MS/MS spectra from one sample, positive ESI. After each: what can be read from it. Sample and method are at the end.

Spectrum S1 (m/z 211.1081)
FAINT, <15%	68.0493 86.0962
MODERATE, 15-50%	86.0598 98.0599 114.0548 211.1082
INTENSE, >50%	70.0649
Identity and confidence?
Tentatively Cyclic-Pro-hyp, O=C1C2CC(O)CN2C(=O)C2CCCN12 or a related isomer (C10H14N2O3, [M+H]+). Class: Carboxylic acids and derivatives. (p = 0.59). Observed at 1.7 min.
Assigned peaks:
211.1082 precursor
114.0548 C5H8NO2+ loss of C5H7NO
98.0599 C5H8NO+
86.0962 C5H12N+
86.0598 C4H8NO+
70.0649 C4H8N+
68.0493 C4H6N+
Possible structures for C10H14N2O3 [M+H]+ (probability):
Cyclic-Pro-hyp, O=C1C2CC(O)CN2C(=O)C2CCCN12 0.59
something else 0.41

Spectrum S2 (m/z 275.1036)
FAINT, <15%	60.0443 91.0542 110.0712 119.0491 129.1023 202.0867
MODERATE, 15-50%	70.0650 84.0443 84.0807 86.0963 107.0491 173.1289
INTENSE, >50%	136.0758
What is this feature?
Ion formula probably C14H15N2O4+. (p = 0.81). Observed at 1.6 min.
Assigned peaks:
202.0867 C12H12NO2+ loss of C2H3NO2
136.0758 C8H10NO+
119.0491 C8H7O+
107.0491 C7H7O+
91.0542 C7H7+
84.0807 C5H10N+
84.0443 C4H6NO+
70.0650 C4H8N+
60.0443 C2H6NO+

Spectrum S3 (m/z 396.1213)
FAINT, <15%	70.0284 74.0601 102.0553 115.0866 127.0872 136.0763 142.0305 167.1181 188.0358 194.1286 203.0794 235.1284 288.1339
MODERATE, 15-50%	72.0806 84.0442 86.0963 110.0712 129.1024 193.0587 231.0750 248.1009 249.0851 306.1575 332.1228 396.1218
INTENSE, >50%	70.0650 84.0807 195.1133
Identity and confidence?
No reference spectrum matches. Formula: undetermined. Small ions: 167.1181 C9H15N2O+, 136.0763 C8H10NO+, 129.1024 C6H13N2O+, 127.0872 C6H11N2O+, 115.0866 C5H11N2O+, 110.0712 C5H8N3+, 102.0553 C4H8NO2+, 86.0963 C5H12N+, 84.0807 C5H10N+, 84.0442 C4H6NO+, 74.0601 C3H8NO+, 72.0806 C4H10N+, 70.0650 C4H8N+, 70.0284 C3H4NO+. Observed at 1.6 min.

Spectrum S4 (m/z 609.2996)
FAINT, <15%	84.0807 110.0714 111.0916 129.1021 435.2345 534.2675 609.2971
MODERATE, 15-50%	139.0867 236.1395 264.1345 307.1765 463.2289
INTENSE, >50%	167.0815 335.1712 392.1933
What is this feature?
Ion formula probably C26H41N8O9+. Another ion of the same compound would help confirm this. (p = 0.72). Observed at 1.7 min.
Assigned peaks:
609.2971 precursor
534.2675 C24H36N7O7+ loss of C2H5NO2
463.2289 C21H31N6O6+
264.1345 C13H18N3O3+
236.1395 C12H18N3O2+
167.0815 C8H11N2O2+
139.0867 C7H11N2O+
129.1021 C6H13N2O+
111.0916 C6H11N2+
110.0714 C5H8N3+
84.0807 C5H10N+

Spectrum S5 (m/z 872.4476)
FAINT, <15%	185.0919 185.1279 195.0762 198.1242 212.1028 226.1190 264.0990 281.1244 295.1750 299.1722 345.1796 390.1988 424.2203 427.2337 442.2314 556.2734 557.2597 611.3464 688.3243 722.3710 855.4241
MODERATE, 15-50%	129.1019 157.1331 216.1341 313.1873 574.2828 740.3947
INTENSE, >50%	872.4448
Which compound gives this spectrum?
C36H62N11O14+; most likely C18H29N5O7 as [2M+NH4]+. No structure assigned. Another ion of the same compound would help confirm this. (p = 0.72). Observed at 1.6 min.
Assigned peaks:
872.4448 precursor
855.4241 C36H59N10O14+ loss of NH3
740.3947 C32H54N9O11+
313.1873 C14H25N4O4+
281.1244 C12H17N4O4+
226.1190 C10H16N3O3+
216.1341 C9H18N3O3+
212.1028 C9H14N3O3+
198.1242 C9H16N3O2+
195.0762 C9H11N2O3+
185.1279 C9H17N2O2+
185.0919 C8H13N2O3+
157.1331 C8H17N2O+
129.1019 C6H13N2O+

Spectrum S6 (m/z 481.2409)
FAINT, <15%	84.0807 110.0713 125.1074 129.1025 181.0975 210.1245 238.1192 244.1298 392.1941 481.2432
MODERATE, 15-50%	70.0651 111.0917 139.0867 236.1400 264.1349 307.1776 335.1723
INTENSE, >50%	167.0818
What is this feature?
Ion formula probably C21H33N6O7+. This scan alone may not settle the call. (p = 0.75). Observed at 1.7 min.
Assigned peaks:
481.2432 precursor
392.1941 C18H26N5O5+ loss of C3H7NO2
335.1723 C16H23N4O4+
307.1776 C15H23N4O3+
264.1349 C13H18N3O3+
244.1298 C10H18N3O4+
238.1192 C11H16N3O3+
236.1400 C12H18N3O2+
210.1245 C10H16N3O2+
181.0975 C9H13N2O2+
167.0818 C8H11N2O2+
139.0867 C7H11N2O+
129.1025 C6H13N2O+
125.1074 C7H13N2+
111.0917 C6H11N2+
110.0713 C5H8N3+
84.0807 C5H10N+
70.0651 C4H8N+

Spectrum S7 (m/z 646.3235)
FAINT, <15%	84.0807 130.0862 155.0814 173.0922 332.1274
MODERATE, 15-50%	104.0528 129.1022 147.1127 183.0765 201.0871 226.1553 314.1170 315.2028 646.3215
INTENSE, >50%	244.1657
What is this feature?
Likely CSCCC(NC(=O)C(C)NC(=O)C(N)CCC(=O)O)C(=O)NC(C)C(=O)N1CCCC1C(=O)NC(CCCCN)C(=O)O or a close isomer (C27H47N7O9S, [M+H]+). Class: Polypeptides. (p = 0.74). Observed at 1.6 min.
Assigned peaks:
646.3215 precursor
315.2028 C14H27N4O4+
244.1657 C11H22N3O3+
226.1553 C11H20N3O2+
201.0871 C8H13N2O4+
183.0765 C8H11N2O3+
173.0922 C7H13N2O3+
155.0814 C7H11N2O2+
147.1127 C6H15N2O2+
130.0862 C6H12NO2+
129.1022 C6H13N2O+
104.0528 C4H10NS+
84.0807 C5H10N+
Possible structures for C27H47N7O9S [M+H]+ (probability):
CSCCC(NC(=O)C(C)NC(=O)C(N)CCC(=O)O)C(=O)NC(C)C(=O)N1CCCC1C(=O)NC(CCCCN)C(=O)O 0.74
something else 0.26

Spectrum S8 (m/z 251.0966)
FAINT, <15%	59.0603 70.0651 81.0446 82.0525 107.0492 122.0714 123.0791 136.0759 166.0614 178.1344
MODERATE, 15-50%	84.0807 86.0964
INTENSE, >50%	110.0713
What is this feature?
Ion formula probably C11H15N4OS+. (p = 0.82). Observed at 1.7 min.
Assigned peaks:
136.0759 C8H10NO+
122.0714 C6H8N3+
110.0713 C5H8N3+
107.0492 C7H7O+
86.0964 C5H12N+
84.0807 C5H10N+
81.0446 C4H5N2+
70.0651 C4H8N+
59.0603 C2H7N2+

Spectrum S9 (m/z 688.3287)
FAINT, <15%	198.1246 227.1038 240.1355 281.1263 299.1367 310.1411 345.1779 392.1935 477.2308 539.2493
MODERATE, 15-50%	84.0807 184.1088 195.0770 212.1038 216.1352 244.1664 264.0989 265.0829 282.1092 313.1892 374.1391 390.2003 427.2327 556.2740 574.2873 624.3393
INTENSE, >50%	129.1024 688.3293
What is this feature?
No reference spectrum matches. Formula candidates: C31H50N3O14+ (96% of fragment height). Small ions: 129.1024 C6H13N2O+, 84.0807 C5H10N+. Observed at 1.6 min.

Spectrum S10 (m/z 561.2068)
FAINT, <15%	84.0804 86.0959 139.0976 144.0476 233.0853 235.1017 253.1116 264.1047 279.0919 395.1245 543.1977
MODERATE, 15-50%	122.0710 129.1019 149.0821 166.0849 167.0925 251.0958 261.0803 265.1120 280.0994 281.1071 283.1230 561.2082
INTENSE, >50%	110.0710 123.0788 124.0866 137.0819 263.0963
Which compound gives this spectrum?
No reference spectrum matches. Formula: undetermined. Small ions: 167.0925 C7H11N4O+, 149.0821 C7H9N4+, 139.0976 C6H11N4+, 137.0819 C6H9N4+, 124.0866 C6H10N3+, 122.0710 C6H8N3+, 110.0710 C5H8N3+, 86.0959 C5H12N+, 84.0804 C5H10N+. Observed at 1.6 min.

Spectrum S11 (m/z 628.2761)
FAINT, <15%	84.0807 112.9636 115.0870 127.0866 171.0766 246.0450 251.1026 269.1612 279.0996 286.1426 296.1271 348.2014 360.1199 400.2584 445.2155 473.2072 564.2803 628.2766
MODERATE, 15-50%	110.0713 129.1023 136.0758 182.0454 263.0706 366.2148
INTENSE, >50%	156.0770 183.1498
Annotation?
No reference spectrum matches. Formula: undetermined. Small ions: 171.0766 C7H11N2O3+, 156.0770 C6H10N3O2+, 136.0758 C8H10NO+, 129.1023 C6H13N2O+, 115.0870 C5H11N2O+, 110.0713 C5H8N3+, 84.0807 C5H10N+. Observed at 1.7 min.

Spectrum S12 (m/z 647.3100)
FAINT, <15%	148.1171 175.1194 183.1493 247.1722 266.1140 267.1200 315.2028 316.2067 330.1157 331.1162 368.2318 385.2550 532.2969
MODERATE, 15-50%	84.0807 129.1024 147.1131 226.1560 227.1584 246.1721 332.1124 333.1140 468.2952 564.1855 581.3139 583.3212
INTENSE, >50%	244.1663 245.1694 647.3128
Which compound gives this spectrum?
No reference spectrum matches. Formula: undetermined. Small ions: 147.1131 C6H15N2O2+, 129.1024 C6H13N2O+, 84.0807 C5H10N+. Observed at 1.7 min.

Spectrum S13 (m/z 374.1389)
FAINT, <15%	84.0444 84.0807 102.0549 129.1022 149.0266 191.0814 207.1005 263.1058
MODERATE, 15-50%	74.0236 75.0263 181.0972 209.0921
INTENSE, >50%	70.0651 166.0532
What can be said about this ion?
C15H24N3O6S+; most likely C15H23N3O6S as [M+H]+. No structure assigned. Class: Polypeptides. (p = 0.89). Observed at 1.6 min.
Assigned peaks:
263.1058 C10H19N2O4S+
209.0921 C10H13N2O3+
191.0814 C10H11N2O2+
181.0972 C9H13N2O2+
166.0532 C5H12NO3S+
149.0266 C5H9O3S+
129.1022 C6H13N2O+
102.0549 C4H8NO2+
84.0807 C5H10N+
84.0444 C4H6NO+
75.0263 C3H7S+
74.0236 C2H4NO2+
70.0651 C4H8N+
Possible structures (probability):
CS(=O)CCC(NC(=O)C1CCCN1C(=O)C1CCC(=O)N1)C(=O)O as [M+H]+ (in silico) 0.09
CS(=O)CCC(NC(=O)C1CCCN1C(=O)C(N)CCC(=O)O)C(=O)O as [M+H-H2O]+ (in silico) 0.07
something else 0.84

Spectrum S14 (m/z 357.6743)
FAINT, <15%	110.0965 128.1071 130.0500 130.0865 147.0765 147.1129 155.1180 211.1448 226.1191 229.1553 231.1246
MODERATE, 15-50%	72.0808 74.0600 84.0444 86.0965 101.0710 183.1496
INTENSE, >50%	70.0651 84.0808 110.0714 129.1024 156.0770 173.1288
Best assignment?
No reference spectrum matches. Formula: undetermined. Small ions: 156.0770 C6H10N3O2+, 147.1129 C6H15N2O2+, 147.0765 C5H11N2O3+, 130.0865 C6H12NO2+, 130.0500 C5H8NO3+, 129.1024 C6H13N2O+, 128.1071 C7H14NO+, 110.0714 C5H8N3+, 101.0710 C4H9N2O+, 86.0965 C5H12N+, 84.0808 C5H10N+, 84.0444 C4H6NO+, 74.0600 C3H8NO+, 72.0808 C4H10N+, 70.0651 C4H8N+. Observed at 1.7 min.

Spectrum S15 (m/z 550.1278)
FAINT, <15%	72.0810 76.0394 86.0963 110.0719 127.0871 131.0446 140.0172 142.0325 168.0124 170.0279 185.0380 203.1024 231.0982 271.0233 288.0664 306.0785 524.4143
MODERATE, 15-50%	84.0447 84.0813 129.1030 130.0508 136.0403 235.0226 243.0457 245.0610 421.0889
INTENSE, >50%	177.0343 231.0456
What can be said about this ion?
C19H28N5O10S2+; most likely C19H27N5O10S2 as [M+H]+. No structure assigned. (p = 0.78). Observed at 1.6 min.
Assigned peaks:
245.0610 C5H13N2O9+
243.0457 C5H11N2O9+
231.0456 C4H11N2O9+
203.1024 C8H15N2O4+
170.0279 C7H8NO2S+
142.0325 C6H8NOS+
140.0172 C6H6NOS+
136.0403 C7H6NO2+
131.0446 C4H7N2O3+
130.0508 C5H8NO3+
129.1030 C6H13N2O+
127.0871 C6H11N2O+
110.0719 C5H8N3+
86.0963 C5H12N+
84.0813 C5H10N+
84.0447 C4H6NO+
76.0394 C2H6NO2+
72.0810 C4H10N+

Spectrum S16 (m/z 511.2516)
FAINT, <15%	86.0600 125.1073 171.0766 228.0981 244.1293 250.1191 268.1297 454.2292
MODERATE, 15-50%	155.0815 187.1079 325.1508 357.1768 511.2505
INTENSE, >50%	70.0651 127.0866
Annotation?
Tentatively CC(NC(=O)C1CCCN1C(=O)CNC(=O)C1CC(O)CN1C(=O)C1CCCN1C(=O)CN)C(=O)O or a related isomer (C22H34N6O8, [M+H]+). Class: Polypeptides. (p = 0.64). Observed at 1.6 min.
Assigned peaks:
511.2505 precursor
454.2292 C20H32N5O7+ loss of C2H3NO
357.1768 C15H25N4O6+
325.1508 C14H21N4O5+
268.1297 C12H18N3O4+
250.1191 C12H16N3O3+
244.1293 C10H18N3O4+
228.0981 C9H14N3O4+
187.1079 C8H15N2O3+
171.0766 C7H11N2O3+
155.0815 C7H11N2O2+
127.0866 C6H11N2O+
125.1073 C7H13N2+
86.0600 C4H8NO+
70.0651 C4H8N+
Possible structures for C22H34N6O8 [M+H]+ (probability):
CC(NC(=O)C1CCCN1C(=O)CNC(=O)C1CC(O)CN1C(=O)C1CCCN1C(=O)CN)C(=O)O 0.64
something else 0.36

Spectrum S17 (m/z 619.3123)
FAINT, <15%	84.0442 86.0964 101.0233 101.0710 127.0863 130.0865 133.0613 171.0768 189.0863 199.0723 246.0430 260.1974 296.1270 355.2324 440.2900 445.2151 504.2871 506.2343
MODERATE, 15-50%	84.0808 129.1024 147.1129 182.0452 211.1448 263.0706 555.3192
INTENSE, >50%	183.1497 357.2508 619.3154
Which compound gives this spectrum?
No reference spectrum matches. Formula: undetermined. Small ions: 171.0768 C7H11N2O3+, 147.1129 C6H15N2O2+, 130.0865 C6H12NO2+, 129.1024 C6H13N2O+, 127.0863 C6H11N2O+, 101.0710 C4H9N2O+, 101.0233 C4H5O3+, 86.0964 C5H12N+, 84.0808 C5H10N+, 84.0442 C4H6NO+. Observed at 1.7 min.

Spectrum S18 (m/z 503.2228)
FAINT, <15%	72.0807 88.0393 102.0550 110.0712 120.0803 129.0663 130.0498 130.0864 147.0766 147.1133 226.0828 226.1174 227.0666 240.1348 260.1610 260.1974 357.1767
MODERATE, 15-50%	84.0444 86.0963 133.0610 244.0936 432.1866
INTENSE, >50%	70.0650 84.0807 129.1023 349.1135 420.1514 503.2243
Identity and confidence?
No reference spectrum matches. Formula: undetermined. Small ions: 147.1133 C6H15N2O2+, 147.0766 C5H11N2O3+, 130.0864 C6H12NO2+, 130.0498 C5H8NO3+, 129.1023 C6H13N2O+, 129.0663 C5H9N2O2+, 120.0803 C8H10N+, 110.0712 C5H8N3+, 102.0550 C4H8NO2+, 88.0393 C3H6NO2+, 86.0963 C5H12N+, 84.0807 C5H10N+, 84.0444 C4H6NO+, 72.0807 C4H10N+, 70.0650 C4H8N+. Observed at 1.7 min.

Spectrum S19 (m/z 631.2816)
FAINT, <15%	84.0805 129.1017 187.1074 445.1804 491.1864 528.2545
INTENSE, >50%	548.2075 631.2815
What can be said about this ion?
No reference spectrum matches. Formula candidates: C27H43N4O13+ (88% of fragment height). Small ions: 84.0805 C5H10N+. Observed at 1.7 min.

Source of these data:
Source: Escherichia coli
Mass spectrometer: Orbitrap ID-X
This injection: medium: M20; extract: XAD resin; method: Orbitrap ID-X LC-MS/MS
Study: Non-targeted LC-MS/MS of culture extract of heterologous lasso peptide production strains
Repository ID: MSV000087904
